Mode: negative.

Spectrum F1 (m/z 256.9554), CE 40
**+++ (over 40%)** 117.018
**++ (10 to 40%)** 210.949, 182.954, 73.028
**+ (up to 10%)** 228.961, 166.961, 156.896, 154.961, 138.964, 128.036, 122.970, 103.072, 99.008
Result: Likely inorganic or metal-containing ion. (p = 0.80) The spectrum may be mixed. Eluted at 168 s.

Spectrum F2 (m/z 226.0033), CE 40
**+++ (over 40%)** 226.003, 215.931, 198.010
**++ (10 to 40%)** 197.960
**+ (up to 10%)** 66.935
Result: Likely inorganic or metal-containing ion. (p = 0.65) The spectrum may be mixed. Eluted at 168 s.

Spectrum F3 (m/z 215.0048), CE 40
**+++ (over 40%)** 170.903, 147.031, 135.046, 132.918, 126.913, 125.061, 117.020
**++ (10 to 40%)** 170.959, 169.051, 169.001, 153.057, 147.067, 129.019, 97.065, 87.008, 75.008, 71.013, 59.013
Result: Best ion formula, uncertain: C4H7O10-. Possibly formed in the source. Much of the strong signal is not assigned to this ion. The spectrum may be mixed. Eluted at 166 s.

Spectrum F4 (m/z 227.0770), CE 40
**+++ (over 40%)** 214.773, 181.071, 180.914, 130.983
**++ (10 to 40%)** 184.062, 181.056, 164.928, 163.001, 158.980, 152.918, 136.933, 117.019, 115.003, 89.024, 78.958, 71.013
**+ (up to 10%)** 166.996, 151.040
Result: Best ion formula, uncertain: C7H15O8-. Much of the strong signal is not assigned to this ion. The spectrum may be mixed. Eluted at 163 s.

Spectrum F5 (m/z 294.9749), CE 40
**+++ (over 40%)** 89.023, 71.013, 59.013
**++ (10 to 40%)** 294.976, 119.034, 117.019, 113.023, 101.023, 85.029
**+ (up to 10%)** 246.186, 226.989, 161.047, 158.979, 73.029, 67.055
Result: Unassigned. The spectrum may be mixed. Eluted at 168 s.

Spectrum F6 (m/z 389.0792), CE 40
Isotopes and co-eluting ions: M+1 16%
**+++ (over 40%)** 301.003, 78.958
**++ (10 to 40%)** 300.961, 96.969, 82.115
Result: Likely inorganic or metal-containing ion. This scan alone may not settle the call. (p = 0.78). Eluted at 164 s.

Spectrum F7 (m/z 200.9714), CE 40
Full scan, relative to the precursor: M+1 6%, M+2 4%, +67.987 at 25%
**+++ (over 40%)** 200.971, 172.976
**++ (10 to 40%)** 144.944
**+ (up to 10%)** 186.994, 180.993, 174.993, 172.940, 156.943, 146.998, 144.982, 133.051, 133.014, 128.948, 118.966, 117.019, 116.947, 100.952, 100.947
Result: Likely inorganic or metal-containing ion. (p = 0.80). Eluted at 167 s.

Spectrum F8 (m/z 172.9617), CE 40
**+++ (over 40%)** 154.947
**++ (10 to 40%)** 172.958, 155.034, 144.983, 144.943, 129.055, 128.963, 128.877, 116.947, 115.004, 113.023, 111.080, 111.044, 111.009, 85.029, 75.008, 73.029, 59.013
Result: Not annotated. The spectrum may be mixed. Eluted at 166 s.

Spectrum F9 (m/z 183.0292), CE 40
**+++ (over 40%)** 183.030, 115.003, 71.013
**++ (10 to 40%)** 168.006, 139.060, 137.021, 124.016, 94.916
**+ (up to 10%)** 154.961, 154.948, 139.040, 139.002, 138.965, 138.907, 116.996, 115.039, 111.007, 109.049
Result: Best ion formula, uncertain: C8H7O5-. This scan alone may not settle the call. (p = 0.80) The spectrum may be mixed. Eluted at 165 s.
Peaks:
183.030 = C8H7O5- (precursor)
168.006 = C7H4O5-•
124.016 = C6H4O3-•
115.003 = C4H3O4- (C4H4O lost)
111.007 = C5H3O3- (C3H4O2 lost)
71.013 = C3H3O2-

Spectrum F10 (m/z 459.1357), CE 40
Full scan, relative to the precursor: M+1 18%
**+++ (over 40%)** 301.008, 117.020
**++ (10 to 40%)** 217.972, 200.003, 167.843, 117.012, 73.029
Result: Best ion formula, uncertain: C16H27O15-. This scan alone may not settle the call. Eluted at 165 s.

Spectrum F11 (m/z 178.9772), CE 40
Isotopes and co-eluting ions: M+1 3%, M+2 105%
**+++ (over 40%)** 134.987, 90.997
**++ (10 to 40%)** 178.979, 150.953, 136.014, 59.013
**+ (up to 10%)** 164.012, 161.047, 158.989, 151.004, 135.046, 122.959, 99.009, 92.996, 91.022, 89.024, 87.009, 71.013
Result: Mass differences fit CO2 to 134.987. Eluted at 165 s.

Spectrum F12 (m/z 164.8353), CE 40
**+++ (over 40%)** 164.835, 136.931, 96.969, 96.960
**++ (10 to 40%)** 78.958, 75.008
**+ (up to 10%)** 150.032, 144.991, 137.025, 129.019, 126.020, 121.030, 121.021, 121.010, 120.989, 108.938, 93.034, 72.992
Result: Likely inorganic or metal-containing ion. (p = 0.80) The spectrum may be mixed. Eluted at 167 s.

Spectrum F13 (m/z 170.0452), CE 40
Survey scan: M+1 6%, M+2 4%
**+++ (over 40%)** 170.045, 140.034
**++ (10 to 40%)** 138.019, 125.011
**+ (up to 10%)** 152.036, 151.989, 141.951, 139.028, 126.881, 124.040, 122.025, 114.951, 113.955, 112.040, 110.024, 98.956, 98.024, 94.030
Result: Likely formula C7H9NO4 ([M-H]-, ion C7H8NO4-). (p = 0.85). Eluted at 165 s.
Peaks:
170.045 = C7H8NO4- (precursor)
140.034 = C6H6NO3- (CH2O lost)
138.019 = C6H4NO3- (CH4O lost)
125.011 = C5H3NO3-•
124.040 = C6H6NO2- (CH2O2 lost)
122.025 = C6H4NO2- (CH4O2 lost)
112.040 = C5H6NO2- (C2H2O2 lost)
110.024 = C5H4NO2- (C2H4O2 lost)

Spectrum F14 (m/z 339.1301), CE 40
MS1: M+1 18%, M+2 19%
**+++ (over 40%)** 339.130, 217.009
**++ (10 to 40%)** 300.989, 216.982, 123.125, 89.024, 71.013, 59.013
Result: No confident match or formula. Eluted at 165 s.

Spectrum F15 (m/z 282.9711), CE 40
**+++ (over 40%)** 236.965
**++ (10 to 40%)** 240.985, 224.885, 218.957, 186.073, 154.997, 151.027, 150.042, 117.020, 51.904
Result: Likely inorganic or metal-containing ion. This scan alone may not settle the call. (p = 0.78) The spectrum may be mixed. Eluted at 164 s.

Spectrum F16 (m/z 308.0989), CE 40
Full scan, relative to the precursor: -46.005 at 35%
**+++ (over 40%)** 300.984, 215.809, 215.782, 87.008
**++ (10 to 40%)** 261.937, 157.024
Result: Best ion formula, uncertain: C11H18NO9-. This scan alone may not settle the call. Much of the strong signal is not assigned to this ion. Eluted at 167 s.

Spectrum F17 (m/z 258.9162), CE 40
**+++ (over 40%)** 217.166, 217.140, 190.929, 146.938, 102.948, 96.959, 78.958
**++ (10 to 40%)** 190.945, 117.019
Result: Likely inorganic or metal-containing ion. (p = 0.80) The spectrum may be mixed. Eluted at 165 s.

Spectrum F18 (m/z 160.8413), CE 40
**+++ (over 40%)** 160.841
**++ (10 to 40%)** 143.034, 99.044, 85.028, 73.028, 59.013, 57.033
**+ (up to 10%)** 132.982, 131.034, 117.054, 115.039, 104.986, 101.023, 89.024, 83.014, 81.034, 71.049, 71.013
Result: No annotation. The spectrum may be mixed. Eluted at 168 s.

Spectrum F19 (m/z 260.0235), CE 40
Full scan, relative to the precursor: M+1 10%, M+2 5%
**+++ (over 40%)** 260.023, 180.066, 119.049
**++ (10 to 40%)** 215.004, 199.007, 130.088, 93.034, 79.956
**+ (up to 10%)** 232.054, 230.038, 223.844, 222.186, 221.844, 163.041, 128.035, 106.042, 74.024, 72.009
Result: [M-H]- of C9H11NO6S, probably tyrosine O-sulfate, NC(Cc1ccc(OS(=O)(=O)O)cc1)C(=O)O. (p = 0.76). Eluted at 165 s.
Structure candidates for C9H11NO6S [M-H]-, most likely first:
tyrosine O-sulfate, NC(Cc1ccc(OS(=O)(=O)O)cc1)C(=O)O (0.76)
not listed (0.24)
Peaks:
260.023 = C9H10NO6S- (precursor)
180.066 = C9H10NO3- (*Oc1ccc(CC(N)C(=O)O)cc1)
128.035 = C5H6NO3-
119.049 = C8H7O-
93.034 = C6H5O-
74.024 = C2H4NO2- glycinate
72.009 = C2H2NO2-

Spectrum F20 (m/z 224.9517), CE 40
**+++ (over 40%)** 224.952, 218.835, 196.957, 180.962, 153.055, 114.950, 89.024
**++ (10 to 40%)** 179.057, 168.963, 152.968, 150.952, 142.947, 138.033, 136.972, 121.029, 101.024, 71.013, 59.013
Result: Mass differences fit CO to 196.957, CO2 to 180.962. The spectrum may be mixed. Eluted at 167 s.

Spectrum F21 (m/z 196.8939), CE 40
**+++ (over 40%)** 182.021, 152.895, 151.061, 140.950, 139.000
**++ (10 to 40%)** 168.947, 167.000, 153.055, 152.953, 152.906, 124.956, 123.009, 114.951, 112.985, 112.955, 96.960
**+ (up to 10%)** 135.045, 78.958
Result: Likely inorganic or metal-containing ion. (p = 0.80) The spectrum may be mixed. Eluted at 164 s.

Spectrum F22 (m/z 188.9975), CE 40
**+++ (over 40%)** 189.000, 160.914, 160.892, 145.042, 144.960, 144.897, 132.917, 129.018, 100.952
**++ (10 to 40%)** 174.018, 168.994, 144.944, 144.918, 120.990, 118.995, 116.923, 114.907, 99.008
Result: Likely inorganic or metal-containing ion. (p = 0.80) The spectrum may be mixed. Eluted at 163 s.

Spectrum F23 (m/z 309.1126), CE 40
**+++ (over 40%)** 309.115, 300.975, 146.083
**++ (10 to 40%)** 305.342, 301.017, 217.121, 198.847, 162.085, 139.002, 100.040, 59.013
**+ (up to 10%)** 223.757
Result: No annotation. The spectrum may be mixed. Eluted at 167 s.

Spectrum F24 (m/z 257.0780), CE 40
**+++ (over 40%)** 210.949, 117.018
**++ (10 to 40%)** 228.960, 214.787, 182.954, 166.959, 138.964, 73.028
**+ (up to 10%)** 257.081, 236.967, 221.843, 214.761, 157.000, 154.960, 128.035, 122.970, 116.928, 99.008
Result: Likely inorganic or metal-containing ion. This scan alone may not settle the call. (p = 0.78) The spectrum may be mixed. Eluted at 164 s.

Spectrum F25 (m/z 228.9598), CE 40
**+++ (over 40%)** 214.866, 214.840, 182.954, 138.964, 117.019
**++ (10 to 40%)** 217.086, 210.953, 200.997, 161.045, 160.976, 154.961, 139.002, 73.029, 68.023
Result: Likely inorganic or metal-containing ion. (p = 0.65) The spectrum may be mixed. Eluted at 167 s.

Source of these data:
Species: Triticum aestivum
Mass spectrometer: Thermo Q Exactive HF-X Orbitrap
Sample: method: negative polarity, C18; material: grain; strain: Zhoumai 22; extract: 80% methanol; cultivar: ZM22; chromatography: Reversed phase; Thermo Hypersil GOLD C18 (100 x 2.1mm, 1.9um)
Study: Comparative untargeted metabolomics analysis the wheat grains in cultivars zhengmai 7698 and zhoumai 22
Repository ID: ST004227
